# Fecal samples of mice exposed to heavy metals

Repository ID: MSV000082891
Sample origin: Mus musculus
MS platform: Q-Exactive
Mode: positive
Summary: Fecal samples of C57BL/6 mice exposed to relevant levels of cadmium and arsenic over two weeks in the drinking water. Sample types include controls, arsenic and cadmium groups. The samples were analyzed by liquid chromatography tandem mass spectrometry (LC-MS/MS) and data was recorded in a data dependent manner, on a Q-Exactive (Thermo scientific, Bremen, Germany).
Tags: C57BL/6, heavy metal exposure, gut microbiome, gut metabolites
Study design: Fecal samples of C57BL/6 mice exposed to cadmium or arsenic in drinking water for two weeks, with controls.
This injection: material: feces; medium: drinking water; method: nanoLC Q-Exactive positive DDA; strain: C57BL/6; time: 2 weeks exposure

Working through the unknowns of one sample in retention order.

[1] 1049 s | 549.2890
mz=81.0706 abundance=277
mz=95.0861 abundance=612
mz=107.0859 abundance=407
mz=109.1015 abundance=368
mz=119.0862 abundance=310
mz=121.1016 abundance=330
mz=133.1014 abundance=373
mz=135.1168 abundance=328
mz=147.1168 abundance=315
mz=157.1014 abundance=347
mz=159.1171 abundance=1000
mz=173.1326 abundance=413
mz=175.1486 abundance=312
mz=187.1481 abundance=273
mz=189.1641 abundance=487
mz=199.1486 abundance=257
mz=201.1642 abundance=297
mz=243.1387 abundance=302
Best ion formula, uncertain: C30H45O7S+.
Peak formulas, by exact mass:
243.1387 C16H19O2+
201.1642 C15H21+
199.1486 C15H19+
189.1641 C14H21+
187.1481 C14H19+
175.1486 C13H19+
173.1326 C13H17+
159.1171 C12H15+
157.1014 C12H13+
147.1168 C11H15+
135.1168 C10H15+
133.1014 C10H13+
121.1016 C9H13+
119.0862 C9H11+
109.1015 C8H13+
107.0859 C8H11+
95.0861 C7H11+
81.0706 C6H9+

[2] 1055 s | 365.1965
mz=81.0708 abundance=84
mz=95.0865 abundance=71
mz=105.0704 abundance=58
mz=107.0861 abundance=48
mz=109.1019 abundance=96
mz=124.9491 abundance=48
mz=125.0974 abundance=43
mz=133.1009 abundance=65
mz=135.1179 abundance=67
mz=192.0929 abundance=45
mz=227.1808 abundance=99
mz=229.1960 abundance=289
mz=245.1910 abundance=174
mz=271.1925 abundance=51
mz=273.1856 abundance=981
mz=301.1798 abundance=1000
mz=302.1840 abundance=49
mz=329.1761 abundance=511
Ion C20H29O6+, likely [M+H]+ of C20H28O6; structure open.
Candidates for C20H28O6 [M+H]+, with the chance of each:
Gibberellin A100, C=C1C(O)C23CC1(O)CCC2C1(C)CCCC(C)(C(=O)O)C1C3C(=O)O (7%)
C=C1CCC2C(C)(C(=O)O)CCCC2(C)C1CCC(=CC(=O)O)C(=O)O (3%)
not listed (90%)
Peak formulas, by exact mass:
329.1761 C20H25O4+
301.1798 C19H25O3+
273.1856 C18H25O2+
245.1910 C17H25O+
229.1960 C17H25+
227.1808 C17H23+
135.1179 C10H15+
133.1009 C10H13+
125.0974 C8H13O+
109.1019 C8H13+
107.0861 C8H11+
105.0704 C8H9+
95.0865 C7H11+
81.0708 C6H9+

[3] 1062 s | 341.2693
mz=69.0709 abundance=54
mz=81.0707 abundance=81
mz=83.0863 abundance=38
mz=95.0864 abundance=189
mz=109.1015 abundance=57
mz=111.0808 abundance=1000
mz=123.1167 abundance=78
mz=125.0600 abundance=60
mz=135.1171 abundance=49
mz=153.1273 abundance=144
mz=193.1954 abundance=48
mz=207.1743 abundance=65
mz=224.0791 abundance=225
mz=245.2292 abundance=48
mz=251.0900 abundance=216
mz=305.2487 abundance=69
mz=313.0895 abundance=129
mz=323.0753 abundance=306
Ion C20H37O4+, likely [M+H]+ of C20H36O4; structure open.
Peak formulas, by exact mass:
305.2487 C20H33O2+
207.1743 C14H23O+
193.1954 C14H25+
153.1273 C10H17O+
135.1171 C10H15+
125.0600 C7H9O2+
123.1167 C9H15+
111.0808 C7H11O+
109.1015 C8H13+
95.0864 C7H11+
81.0707 C6H9+
69.0709 C5H9+

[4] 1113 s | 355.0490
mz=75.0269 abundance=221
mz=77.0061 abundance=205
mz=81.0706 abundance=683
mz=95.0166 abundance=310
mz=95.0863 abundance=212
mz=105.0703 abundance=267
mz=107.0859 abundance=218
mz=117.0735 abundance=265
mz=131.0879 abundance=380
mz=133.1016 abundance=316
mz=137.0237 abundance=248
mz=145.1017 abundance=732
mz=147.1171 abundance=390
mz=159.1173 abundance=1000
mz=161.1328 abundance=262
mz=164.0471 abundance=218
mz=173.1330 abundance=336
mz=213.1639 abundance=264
Ranked ion formulas (unconfirmed): C15H15O8S+ (score 0.66, explains 80%). If right, neutral C15H14O8S, [M+H]+. Assuming C15H15O8S+: peaks explained: 159.1173 C12H15+, 145.1017 C11H13+, 137.0237 C7H5O3+, 107.0859 C8H11+, 105.0703 C8H9+, 95.0863 C7H11+, 95.0166 C2H7O2S+, 81.0706 C6H9+, 77.0061 C2H5OS+, 75.0269 C3H7S+.

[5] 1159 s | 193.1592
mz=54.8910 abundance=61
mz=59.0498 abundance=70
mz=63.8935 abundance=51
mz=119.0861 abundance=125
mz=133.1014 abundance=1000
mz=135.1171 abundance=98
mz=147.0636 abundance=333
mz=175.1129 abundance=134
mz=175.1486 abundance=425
Ion C13H21O+, likely [M+H]+ of C13H20O; structure open.
Peak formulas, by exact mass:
175.1486 C13H19+
135.1171 C10H15+
133.1014 C10H13+
119.0861 C9H11+
59.0498 C3H7O+

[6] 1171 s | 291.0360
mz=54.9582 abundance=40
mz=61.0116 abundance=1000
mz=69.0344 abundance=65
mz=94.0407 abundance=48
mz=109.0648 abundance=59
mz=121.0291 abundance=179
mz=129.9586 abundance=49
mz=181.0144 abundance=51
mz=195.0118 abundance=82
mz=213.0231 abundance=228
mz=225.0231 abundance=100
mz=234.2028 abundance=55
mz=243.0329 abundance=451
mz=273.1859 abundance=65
Mass differences fit CH4S to 243.0329. Ranked ion formulas (unconfirmed): C11H15O5S2+ (score 0.79, explains 78%). If right, neutral C11H14O5S2, [M+H]+. Assuming C11H15O5S2+: peaks explained: 243.0329 C10H11O5S+, 225.0231 C10H9O4S+, 213.0231 C9H9O4S+, 195.0118 C9H7O3S+, 121.0291 C7H5O2+, 109.0648 C7H9O+, 69.0344 C4H5O+, 61.0116 C2H5S+.
